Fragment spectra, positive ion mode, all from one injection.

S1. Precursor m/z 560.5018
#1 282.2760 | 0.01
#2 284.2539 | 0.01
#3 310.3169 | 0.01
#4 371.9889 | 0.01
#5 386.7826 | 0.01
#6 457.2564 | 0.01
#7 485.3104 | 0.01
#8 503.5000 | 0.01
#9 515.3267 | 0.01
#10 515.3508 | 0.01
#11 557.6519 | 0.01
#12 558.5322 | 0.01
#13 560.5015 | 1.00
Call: Ion formula probably C36H66NO3+. A better scan would help confirm this. Elutes at 725 s.

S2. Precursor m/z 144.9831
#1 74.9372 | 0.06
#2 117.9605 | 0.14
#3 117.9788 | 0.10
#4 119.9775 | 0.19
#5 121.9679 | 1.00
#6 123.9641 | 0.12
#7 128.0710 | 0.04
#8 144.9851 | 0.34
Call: Reads as inorganic or metal-containing ion. Elutes at 682 s.

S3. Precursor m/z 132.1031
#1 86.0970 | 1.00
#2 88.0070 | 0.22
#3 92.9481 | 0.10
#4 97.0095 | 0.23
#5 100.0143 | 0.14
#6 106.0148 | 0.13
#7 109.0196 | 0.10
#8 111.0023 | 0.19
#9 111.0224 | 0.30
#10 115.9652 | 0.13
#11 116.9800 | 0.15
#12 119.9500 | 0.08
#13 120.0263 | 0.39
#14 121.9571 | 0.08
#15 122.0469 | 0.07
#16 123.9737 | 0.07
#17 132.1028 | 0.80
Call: Tentatively Leucine, CC(C)CC(N)C(=O)O or a related isomer (C6H13NO2, [M+H]+). Much of the strong signal is not assigned to this ion. Elutes at 685 s.

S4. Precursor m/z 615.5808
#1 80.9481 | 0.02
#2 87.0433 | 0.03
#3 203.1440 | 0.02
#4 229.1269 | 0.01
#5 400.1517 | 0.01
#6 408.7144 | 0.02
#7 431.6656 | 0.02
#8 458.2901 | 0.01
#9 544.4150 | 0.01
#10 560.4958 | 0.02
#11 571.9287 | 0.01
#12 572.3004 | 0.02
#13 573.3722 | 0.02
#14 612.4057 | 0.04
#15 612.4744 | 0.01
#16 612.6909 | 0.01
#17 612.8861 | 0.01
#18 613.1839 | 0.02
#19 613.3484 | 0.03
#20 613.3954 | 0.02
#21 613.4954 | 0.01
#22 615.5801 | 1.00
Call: Composition C38H76N2NaO2+; not identified further. Another ion of the same compound would help confirm this. Elutes at 725 s.

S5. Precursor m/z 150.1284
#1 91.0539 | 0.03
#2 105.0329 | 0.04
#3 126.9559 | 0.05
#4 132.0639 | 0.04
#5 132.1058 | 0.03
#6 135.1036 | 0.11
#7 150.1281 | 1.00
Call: Ion formula probably C10H16N+. Elutes at 718 s.

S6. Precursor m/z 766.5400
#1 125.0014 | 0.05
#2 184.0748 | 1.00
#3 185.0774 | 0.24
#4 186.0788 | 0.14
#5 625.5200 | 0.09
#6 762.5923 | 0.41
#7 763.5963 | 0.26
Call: Ion formula probably C43H77NO8P+. Elutes at 695 s.

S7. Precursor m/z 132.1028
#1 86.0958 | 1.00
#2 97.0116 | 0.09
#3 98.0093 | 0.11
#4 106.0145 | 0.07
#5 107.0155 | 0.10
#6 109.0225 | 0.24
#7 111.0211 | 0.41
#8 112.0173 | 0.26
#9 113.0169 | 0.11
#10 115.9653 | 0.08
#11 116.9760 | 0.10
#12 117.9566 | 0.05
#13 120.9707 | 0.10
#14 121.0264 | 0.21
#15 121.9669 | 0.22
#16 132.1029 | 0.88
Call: Tentatively Leucine, CC(C)CC(N)C(=O)O or a related isomer (C6H13NO2, [M+H]+). Elutes at 723 s.

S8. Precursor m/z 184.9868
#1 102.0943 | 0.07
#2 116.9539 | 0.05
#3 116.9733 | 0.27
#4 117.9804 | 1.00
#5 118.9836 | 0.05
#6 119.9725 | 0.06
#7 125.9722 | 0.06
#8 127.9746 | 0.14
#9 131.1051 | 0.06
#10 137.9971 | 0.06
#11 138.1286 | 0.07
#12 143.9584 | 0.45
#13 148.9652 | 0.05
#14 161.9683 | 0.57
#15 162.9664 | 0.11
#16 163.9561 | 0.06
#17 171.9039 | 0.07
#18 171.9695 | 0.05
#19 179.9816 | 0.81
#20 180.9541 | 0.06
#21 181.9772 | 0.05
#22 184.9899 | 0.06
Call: Reads as inorganic or metal-containing ion. Elutes at 717 s.

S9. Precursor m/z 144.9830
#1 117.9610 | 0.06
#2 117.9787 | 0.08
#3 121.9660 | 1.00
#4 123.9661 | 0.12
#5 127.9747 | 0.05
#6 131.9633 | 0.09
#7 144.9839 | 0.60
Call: Reads as inorganic or metal-containing ion. Elutes at 718 s.

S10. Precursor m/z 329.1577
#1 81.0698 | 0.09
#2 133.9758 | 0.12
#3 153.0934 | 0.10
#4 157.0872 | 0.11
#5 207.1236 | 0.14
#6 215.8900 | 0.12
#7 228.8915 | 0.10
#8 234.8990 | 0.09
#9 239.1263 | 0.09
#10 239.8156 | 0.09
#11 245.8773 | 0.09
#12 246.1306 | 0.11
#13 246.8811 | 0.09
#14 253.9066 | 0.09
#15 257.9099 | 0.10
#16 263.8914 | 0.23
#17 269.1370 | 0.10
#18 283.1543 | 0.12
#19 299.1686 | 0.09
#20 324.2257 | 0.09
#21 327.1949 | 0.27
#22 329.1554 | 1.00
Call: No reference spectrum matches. Formula: undetermined. Losses from the precursor: CH2O2 to 283.1543, C2H4O2 to 269.1370. Elutes at 713 s.

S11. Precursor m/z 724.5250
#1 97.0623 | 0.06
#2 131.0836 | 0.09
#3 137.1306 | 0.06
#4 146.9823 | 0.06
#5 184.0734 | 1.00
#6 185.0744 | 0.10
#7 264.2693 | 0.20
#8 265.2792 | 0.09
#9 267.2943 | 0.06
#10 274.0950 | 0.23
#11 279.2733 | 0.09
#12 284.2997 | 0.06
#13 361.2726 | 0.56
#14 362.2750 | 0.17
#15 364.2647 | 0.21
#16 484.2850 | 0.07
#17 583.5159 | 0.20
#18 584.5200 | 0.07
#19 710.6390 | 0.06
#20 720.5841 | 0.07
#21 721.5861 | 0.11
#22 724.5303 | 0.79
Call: Ion C41H75NO7P+, likely [M+H]+ of C41H74NO7P; structure open. Class: Glycerophospholipids. A better scan would help confirm this. Elutes at 695 s.
Assigned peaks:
- 724.5303: C41H75NO7P+ (precursor)
- 583.5159: C39H67O3+
- 484.2850: C25H43NO6P+
- 361.2726: C23H37O3+
- 264.2693: C18H34N+
- 184.0734: C5H15NO4P+

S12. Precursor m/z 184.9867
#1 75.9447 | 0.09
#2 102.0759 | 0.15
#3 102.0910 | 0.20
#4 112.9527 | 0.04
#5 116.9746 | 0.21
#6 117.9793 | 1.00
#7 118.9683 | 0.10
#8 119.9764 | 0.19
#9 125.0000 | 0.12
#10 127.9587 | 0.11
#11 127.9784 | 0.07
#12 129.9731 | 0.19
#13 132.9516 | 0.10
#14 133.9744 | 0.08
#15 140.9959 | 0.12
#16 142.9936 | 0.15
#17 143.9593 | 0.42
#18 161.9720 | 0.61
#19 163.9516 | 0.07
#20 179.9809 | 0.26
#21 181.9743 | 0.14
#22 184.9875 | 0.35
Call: Reads as inorganic or metal-containing ion. Elutes at 684 s.

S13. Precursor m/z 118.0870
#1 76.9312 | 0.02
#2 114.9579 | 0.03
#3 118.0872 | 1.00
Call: Composition C5H12NO2+; not identified further. A better scan would help confirm this. Elutes at 716 s.

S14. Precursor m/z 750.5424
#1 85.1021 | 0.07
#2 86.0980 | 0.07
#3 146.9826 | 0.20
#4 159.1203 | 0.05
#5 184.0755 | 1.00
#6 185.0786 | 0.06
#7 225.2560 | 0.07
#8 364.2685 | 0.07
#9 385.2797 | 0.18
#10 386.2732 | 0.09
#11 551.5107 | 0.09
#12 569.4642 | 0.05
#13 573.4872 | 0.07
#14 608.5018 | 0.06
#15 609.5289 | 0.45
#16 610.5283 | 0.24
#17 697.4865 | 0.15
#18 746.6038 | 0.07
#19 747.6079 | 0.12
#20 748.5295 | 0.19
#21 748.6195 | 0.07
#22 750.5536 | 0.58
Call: Ion formula probably C43H77NO7P+. Class: Glycerophospholipids. A better scan would help confirm this. Elutes at 691 s.
Assigned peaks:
- 750.5536: C43H77NO7P+ (precursor)
- 609.5289: C41H69O3+
- 569.4642: C37H61O4+
- 551.5107: C35H67O4+
- 386.2732: C24H36NO3+
- 86.0980: C5H12N+
- 85.1021: C6H13+

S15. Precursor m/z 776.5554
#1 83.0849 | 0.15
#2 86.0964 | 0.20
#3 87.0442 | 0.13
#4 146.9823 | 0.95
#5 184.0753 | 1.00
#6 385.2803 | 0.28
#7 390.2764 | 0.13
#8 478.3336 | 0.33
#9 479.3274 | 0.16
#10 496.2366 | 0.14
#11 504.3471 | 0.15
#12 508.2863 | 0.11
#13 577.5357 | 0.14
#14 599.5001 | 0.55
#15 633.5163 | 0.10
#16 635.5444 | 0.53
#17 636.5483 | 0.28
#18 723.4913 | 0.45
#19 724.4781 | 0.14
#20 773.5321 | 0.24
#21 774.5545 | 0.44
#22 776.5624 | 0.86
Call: Ion formula probably C45H79NO7P+. Elutes at 700 s.
Assigned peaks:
- 776.5624: C45H79NO7P+ (precursor)
- 636.5483: C39H75NO3P+
- 635.5444: C43H71O3+
- 508.2863: C27H43NO6P+
- 504.3471: C26H51NO6P+
- 479.3274: C28H48O4P+
- 478.3336: C24H49NO6P+
- 87.0442: C4H7O2+
- 86.0964: C5H12N+
- 83.0849: C6H11+

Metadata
Organism: Mus musculus
Instrument: Bruker impact HD (Q-TOF)
Preparation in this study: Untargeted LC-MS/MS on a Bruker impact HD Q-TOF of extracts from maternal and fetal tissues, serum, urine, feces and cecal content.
This injection: material: fetal brain; time: embryonic day 17.5
Title: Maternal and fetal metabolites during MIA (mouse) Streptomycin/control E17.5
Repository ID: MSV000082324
